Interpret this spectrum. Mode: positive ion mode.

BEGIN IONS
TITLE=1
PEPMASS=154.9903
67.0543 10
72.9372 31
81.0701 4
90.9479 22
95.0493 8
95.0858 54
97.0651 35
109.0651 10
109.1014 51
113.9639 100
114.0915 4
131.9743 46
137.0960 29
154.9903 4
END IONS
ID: Probably not a sample metabolite as such: iron adduct ion, FeC4H7N2O+. This scan alone may not settle the call. (p = 0.94). Retention 209 s.

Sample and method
Study organism: Cyanobacteria
Acquired on: Q Exactive
Study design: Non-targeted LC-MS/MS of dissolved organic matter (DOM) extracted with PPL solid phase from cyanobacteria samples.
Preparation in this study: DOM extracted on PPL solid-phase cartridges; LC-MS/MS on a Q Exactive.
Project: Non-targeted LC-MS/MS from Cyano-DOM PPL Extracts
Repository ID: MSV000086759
